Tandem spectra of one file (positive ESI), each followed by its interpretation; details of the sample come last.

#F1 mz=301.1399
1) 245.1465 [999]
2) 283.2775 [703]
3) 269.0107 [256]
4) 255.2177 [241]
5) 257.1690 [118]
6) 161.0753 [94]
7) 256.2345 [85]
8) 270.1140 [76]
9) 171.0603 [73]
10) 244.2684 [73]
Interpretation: Ion formula probably C16H22NaO4+. Another ion of the same compound would help confirm this. Some main peaks are unassigned, so the spectrum may be mixed. RT 11.9 min.

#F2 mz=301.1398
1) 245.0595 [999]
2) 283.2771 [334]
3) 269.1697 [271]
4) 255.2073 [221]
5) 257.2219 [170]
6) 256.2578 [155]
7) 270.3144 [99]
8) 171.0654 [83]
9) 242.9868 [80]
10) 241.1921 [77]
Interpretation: Ion formula probably C16H22NaO4+. Another ion of the same compound would help confirm this. Some main peaks are unassigned, so the spectrum may be mixed. RT 12.0 min.

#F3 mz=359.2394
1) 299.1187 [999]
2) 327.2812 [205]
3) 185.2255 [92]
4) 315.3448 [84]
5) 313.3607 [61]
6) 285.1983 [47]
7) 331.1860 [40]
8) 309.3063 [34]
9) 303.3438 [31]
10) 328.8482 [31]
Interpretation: Likely siloxane background ion. A better scan would help confirm this. RT 11.8 min.

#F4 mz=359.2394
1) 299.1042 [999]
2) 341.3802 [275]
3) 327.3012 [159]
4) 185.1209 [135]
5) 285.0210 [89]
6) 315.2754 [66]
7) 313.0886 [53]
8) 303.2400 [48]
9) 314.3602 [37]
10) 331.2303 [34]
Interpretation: Likely siloxane background ion. A better scan would help confirm this. RT 11.9 min.

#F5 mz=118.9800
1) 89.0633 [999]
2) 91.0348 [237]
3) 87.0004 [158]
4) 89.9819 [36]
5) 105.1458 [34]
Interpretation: Likely inorganic or metal-containing ion. A better scan would help confirm this. RT 11.8 min.

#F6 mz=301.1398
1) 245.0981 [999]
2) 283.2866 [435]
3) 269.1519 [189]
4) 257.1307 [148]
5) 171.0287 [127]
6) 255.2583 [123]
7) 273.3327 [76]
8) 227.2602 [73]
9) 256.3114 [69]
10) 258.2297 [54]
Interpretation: Ion formula probably C16H22NaO4+. Another ion of the same compound would help confirm this. Some main peaks are unassigned, so the spectrum may be mixed. RT 11.9 min.

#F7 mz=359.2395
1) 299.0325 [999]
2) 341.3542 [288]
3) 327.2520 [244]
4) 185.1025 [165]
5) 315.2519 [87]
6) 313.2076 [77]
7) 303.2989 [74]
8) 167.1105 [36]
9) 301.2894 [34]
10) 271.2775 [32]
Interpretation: Likely siloxane background ion. A better scan would help confirm this. RT 11.8 min.

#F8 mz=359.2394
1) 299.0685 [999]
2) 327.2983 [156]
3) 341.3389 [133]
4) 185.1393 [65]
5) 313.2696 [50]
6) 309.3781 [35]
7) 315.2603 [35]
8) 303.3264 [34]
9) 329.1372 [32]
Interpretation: Likely siloxane background ion. A better scan would help confirm this. RT 11.9 min.

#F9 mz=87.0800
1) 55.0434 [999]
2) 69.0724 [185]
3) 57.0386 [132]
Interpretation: Ion formula C5H11O+; adduct and structure open. A better scan would help confirm this. Some main peaks are unassigned, so the spectrum may be mixed. RT 11.8 min.

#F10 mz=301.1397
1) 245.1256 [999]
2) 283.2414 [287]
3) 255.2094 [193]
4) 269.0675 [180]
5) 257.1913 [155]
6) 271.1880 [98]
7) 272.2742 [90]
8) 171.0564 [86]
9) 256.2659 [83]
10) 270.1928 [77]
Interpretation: Ion formula C16H22NaO4+; adduct and structure open. Another ion of the same compound would help confirm this. Some main peaks are unassigned, so the spectrum may be mixed. RT 12.0 min.

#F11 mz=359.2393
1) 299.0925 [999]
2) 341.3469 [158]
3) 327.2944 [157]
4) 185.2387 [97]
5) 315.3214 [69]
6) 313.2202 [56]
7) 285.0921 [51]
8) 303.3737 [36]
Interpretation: Likely siloxane background ion. A better scan would help confirm this. RT 11.9 min.

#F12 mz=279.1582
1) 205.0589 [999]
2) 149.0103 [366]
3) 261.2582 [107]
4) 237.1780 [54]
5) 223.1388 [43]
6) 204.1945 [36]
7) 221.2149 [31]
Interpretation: Ion formula C16H23O4+; adduct and structure open. A better scan would help confirm this. Some main peaks are unassigned, so the spectrum may be mixed. RT 11.9 min.

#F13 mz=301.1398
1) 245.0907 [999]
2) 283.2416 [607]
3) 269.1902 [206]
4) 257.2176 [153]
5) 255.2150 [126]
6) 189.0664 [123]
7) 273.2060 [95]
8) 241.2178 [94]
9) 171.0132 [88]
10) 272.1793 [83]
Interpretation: Ion formula probably C16H22NaO4+. Another ion of the same compound would help confirm this. Some main peaks are unassigned, so the spectrum may be mixed. RT 11.9 min.

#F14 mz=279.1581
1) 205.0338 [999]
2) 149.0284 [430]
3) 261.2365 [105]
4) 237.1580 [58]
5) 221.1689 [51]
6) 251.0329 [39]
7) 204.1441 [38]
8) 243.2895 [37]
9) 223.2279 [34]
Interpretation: Ion formula C16H23O4+; adduct and structure open. A better scan would help confirm this. Some main peaks are unassigned, so the spectrum may be mixed. RT 12.0 min.

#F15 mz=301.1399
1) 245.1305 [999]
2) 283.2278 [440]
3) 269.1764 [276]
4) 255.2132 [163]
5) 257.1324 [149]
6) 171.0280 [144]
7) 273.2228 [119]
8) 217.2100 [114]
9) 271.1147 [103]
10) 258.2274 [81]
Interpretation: Ion formula C16H22NaO4+; adduct and structure open. Another ion of the same compound would help confirm this. Some main peaks are unassigned, so the spectrum may be mixed. RT 12.0 min.

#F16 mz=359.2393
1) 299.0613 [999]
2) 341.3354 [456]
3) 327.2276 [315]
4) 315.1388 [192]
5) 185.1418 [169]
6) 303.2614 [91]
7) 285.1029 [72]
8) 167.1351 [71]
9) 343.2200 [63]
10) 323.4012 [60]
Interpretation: Likely siloxane background ion. A better scan would help confirm this. RT 11.8 min.

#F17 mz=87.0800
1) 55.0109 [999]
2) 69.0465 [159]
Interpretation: Ion formula probably C5H11O+. A better scan would help confirm this. Some main peaks are unassigned, so the spectrum may be mixed. RT 11.9 min.

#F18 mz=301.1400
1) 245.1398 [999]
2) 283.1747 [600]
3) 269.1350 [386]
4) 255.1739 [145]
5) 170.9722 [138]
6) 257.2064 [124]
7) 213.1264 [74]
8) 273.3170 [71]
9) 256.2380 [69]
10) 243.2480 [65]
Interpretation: Ion formula C16H22NaO4+; adduct and structure open. Another ion of the same compound would help confirm this. Some main peaks are unassigned, so the spectrum may be mixed. RT 11.9 min.

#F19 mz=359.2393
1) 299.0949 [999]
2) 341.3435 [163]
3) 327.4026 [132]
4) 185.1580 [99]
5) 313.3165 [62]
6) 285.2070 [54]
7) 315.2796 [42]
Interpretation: Likely siloxane background ion. A better scan would help confirm this. RT 11.9 min.

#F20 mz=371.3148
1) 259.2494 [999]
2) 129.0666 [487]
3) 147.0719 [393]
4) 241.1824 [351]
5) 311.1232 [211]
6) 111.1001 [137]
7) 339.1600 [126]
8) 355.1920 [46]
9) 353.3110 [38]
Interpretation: Ion formula probably C22H43O4+. A better scan would help confirm this. Some main peaks are unassigned, so the spectrum may be mixed. RT 11.7 min.

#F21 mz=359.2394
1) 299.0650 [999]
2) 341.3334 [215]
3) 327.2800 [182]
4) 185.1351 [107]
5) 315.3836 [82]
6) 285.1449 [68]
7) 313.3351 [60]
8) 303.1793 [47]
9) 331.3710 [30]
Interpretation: Likely siloxane background ion. A better scan would help confirm this. RT 11.8 min.

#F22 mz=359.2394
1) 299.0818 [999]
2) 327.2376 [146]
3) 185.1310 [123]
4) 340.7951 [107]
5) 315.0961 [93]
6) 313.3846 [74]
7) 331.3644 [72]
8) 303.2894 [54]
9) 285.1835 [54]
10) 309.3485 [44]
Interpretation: Likely siloxane background ion. A better scan would help confirm this. RT 11.9 min.

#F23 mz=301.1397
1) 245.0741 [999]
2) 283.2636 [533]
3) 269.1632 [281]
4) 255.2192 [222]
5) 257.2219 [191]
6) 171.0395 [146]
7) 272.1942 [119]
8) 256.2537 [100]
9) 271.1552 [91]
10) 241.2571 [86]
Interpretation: Ion formula probably C16H22NaO4+. Another ion of the same compound would help confirm this. Some main peaks are unassigned, so the spectrum may be mixed. RT 11.9 min.

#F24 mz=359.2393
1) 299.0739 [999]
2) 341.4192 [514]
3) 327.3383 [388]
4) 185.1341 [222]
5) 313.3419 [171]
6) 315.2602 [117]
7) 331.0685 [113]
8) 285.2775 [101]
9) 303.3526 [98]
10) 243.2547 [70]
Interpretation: Likely siloxane background ion. A better scan would help confirm this. RT 11.7 min.

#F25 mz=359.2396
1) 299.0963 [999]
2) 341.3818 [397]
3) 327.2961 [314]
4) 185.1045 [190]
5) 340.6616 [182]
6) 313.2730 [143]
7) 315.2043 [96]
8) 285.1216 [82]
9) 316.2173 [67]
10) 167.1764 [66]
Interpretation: Likely siloxane background ion. A better scan would help confirm this. RT 11.8 min.

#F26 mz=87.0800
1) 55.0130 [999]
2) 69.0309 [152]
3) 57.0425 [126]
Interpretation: Ion formula probably C5H11O+. Some main peaks are unassigned, so the spectrum may be mixed. RT 12.0 min.

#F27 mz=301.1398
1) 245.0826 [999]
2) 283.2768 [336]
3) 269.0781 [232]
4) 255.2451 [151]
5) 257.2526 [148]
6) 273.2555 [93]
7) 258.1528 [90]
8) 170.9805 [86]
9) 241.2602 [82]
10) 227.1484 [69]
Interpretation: Ion formula probably C16H22NaO4+. Another ion of the same compound would help confirm this. Some main peaks are unassigned, so the spectrum may be mixed. RT 11.9 min.

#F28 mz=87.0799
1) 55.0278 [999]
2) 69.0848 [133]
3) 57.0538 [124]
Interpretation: Ion formula probably C5H11O+. A better scan would help confirm this. Some main peaks are unassigned, so the spectrum may be mixed. RT 12.0 min.

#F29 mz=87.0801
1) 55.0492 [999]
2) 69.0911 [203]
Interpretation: Ion formula probably C5H11O+. A better scan would help confirm this. Some main peaks are unassigned, so the spectrum may be mixed. RT 11.8 min.

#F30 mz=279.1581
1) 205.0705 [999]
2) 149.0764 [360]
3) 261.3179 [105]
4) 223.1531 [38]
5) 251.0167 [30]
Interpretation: Ion formula probably C16H23O4+. A better scan would help confirm this. Some main peaks are unassigned, so the spectrum may be mixed. RT 11.8 min.

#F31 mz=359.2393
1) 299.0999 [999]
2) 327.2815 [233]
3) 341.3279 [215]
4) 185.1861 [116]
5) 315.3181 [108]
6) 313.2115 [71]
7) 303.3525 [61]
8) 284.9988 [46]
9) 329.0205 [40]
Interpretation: Likely siloxane background ion. A better scan would help confirm this. RT 11.8 min.

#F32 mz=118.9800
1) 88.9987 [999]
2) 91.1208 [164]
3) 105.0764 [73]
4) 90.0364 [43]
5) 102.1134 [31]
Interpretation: Likely inorganic or metal-containing ion. A better scan would help confirm this. RT 11.8 min.

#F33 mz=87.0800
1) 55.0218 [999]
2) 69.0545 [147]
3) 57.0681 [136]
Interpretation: Ion formula probably C5H11O+. A better scan would help confirm this. Some main peaks are unassigned, so the spectrum may be mixed. RT 11.9 min.

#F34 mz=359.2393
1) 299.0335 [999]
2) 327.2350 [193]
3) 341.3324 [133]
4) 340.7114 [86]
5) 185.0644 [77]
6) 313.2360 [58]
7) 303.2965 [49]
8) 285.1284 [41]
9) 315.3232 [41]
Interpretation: Likely siloxane background ion. A better scan would help confirm this. RT 11.9 min.

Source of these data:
Sample origin: Homo sapiens
Instrument: LTQ Orbitrap Velos (Thermo Scientific)
Material: maternal plasma
Study: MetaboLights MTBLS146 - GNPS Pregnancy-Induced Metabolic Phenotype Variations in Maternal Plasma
Keywords: Homo sapiens
